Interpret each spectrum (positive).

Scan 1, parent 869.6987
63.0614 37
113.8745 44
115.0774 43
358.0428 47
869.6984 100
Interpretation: Tentative composition C53H98KO6+. This ion alone may not settle the call.

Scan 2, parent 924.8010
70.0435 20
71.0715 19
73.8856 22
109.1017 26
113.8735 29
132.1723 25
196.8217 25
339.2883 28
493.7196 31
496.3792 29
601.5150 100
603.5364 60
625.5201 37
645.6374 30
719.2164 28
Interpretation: Ion formula C59H106NO6+; adduct and structure open.

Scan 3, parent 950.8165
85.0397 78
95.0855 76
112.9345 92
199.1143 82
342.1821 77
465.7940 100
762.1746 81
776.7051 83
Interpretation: Tentative composition C59H109NNaO6+. This ion alone may not settle the call. Much of the strong signal is not assigned to this ion.

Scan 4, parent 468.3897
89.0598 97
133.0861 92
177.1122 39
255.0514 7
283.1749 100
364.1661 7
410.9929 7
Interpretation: Likely formula C24H50O7 ([M+NH4]+, ion C24H54NO7+).
Structure candidates for C24H50O7 [M+NH4]+, most likely first: 15% Hexaethylene glycol monododecyl ether, CCCCCCCCCCCCOCCOCCOCCOCCOCCOCCO; 5% CCCCCCCCCCC(C)OCCOCCOCCOCCOCCOCCO (in silico); 4% CCCCCCCC(CCCC)OCCOCCOCCOCCOCCOCCO; 76% not listed
Fragment ions: 283.1749: C12H27O7+

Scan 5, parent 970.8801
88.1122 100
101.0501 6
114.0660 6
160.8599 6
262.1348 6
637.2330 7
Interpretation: Tentative composition C62H116NO6+.

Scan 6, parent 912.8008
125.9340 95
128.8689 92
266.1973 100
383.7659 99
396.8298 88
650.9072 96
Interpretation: Tentative composition C58H106NO6+. Much of the strong signal is not assigned to this ion.

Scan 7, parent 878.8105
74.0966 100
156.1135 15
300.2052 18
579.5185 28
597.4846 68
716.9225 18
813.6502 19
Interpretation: By mass alone: 156.1135 C7H14N3O+, 74.0966 C4H12N+.

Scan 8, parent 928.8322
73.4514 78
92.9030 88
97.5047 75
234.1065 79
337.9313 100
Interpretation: Tentative composition C57H111NNaO6+. This ion alone may not settle the call. Much of the strong signal is not assigned to this ion.

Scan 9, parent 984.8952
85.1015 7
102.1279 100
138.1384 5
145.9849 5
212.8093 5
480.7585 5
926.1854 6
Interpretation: Tentative composition C63H118NO6+.
Fragment ions: 85.1015: C6H13+

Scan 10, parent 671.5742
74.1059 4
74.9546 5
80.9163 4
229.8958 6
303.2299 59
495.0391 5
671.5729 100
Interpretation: Tentatively the lipid CE 18:2 (C45H76O2, [M+Na]+).
Fragment ions: 303.2299: C18H32NaO2+; 671.5729: precursor

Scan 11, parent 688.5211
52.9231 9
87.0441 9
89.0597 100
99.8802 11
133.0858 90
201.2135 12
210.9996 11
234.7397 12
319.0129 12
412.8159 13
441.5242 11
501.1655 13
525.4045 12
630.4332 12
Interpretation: Likely formula C34H70O12 ([M+NH4]+, ion C34H74NO12+).
Structure candidates for C34H70O12 [M+NH4]+, most likely first: 29% CCCCCCCCCCCCOCCOCCOCCOCCOCCOCCOCCOCCOCCOCCOCCO; 71% not listed
Fragment ions: 87.0441: C4H7O2+; 89.0597: C4H9O2+; 133.0858: C6H13O3+

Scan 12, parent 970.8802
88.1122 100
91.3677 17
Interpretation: Tentative composition C62H116NO6+. This scan alone may not settle the call.

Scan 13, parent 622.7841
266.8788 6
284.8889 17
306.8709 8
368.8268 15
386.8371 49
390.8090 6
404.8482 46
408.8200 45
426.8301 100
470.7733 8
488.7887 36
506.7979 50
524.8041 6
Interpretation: Reads as inorganic or metal-containing ion.

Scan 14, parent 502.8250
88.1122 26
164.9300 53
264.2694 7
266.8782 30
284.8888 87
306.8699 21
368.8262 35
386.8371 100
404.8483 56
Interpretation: Reads as inorganic or metal-containing ion.

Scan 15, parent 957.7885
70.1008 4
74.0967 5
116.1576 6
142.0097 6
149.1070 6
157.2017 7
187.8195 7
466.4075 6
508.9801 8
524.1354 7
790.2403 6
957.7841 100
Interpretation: Ion formula C61H106NaO6+; adduct and structure open. This ion alone may not settle the call.

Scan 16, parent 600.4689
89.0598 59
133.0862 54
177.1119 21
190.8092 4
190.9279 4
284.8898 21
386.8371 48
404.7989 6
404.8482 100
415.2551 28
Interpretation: [M+NH4]+ of C30H62O10; probably Polidocanol, CCCCCCCCCCCCOCCOCCOCCOCCOCCOCCOCCOCCOCCO or a near isomer. Much of the strong signal is not assigned to this ion.

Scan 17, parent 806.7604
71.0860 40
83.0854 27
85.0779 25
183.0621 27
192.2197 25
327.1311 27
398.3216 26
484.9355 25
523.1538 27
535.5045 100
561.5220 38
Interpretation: Tentative composition C51H100NO5+.

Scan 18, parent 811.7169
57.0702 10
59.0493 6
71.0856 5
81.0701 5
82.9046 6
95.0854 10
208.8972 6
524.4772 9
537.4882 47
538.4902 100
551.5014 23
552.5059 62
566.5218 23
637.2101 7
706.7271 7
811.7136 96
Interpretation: Tentative composition C51H96NaO5+. This ion alone may not settle the call.

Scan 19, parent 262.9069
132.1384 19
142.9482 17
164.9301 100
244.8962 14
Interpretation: Reads as inorganic or metal-containing ion.

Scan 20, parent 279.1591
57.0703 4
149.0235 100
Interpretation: Tentatively Dibutyl phthalate, CCCCOC(=O)c1ccccc1C(=O)OCCCC or a related isomer (C16H22O4, [M+H]+).
Structure candidates for C16H22O4 [M+H]+, most likely first: 67% Dibutyl phthalate, CCCCOC(=O)c1ccccc1C(=O)OCCCC; 9% Diisobutyl phthalate, CC(C)COC(=O)c1ccccc1C(=O)OCC(C)C; 24% not listed
Fragment ions: 57.0703: C4H9+; 149.0235: C8H5O3+

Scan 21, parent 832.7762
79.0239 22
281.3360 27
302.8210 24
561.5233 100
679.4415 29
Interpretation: Tentative composition C53H102NO5+.

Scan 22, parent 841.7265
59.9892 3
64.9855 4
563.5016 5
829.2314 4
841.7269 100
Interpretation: Ion formula C52H98NaO6+; adduct and structure open. This ion alone may not settle the call.

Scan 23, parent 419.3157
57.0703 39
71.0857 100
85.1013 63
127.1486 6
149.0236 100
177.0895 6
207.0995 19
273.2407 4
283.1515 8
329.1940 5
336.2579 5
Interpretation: Candidate ion formulas, none certain: C26H43O4+, score 0.87. If right, neutral C26H42O4, [M+H]+. If C26H43O4+: fragment formulas: 149.0236 C8H5O3+, 127.1486 C9H19+, 85.1013 C6H13+, 71.0857 C5H11+, 57.0703 C4H9+. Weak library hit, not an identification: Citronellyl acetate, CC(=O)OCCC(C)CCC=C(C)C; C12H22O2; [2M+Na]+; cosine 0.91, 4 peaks.

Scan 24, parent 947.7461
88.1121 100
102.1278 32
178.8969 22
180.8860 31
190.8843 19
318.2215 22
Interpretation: Ion formula C59H104KO6+; adduct and structure open. This ion alone may not settle the call. Much of the strong signal is not assigned to this ion.

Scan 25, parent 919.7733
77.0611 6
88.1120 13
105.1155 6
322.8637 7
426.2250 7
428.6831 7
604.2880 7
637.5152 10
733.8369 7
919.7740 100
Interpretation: Ion formula C58H104NaO6+; adduct and structure open. This ion alone may not settle the call.

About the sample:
Source: Homo sapiens
Mass spectrometer: Thermo Q Exactive Orbitrap
Study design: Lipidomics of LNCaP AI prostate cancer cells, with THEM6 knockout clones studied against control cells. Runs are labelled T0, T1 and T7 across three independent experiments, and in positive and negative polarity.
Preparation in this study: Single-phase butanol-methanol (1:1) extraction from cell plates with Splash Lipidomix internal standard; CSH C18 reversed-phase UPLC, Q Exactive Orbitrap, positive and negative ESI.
Method: positive polarity, reversed-phase C18
Extract: butanol-methanol (1:1)
Strain: LNCaP AI
Material: LNCaP AI cells
Project: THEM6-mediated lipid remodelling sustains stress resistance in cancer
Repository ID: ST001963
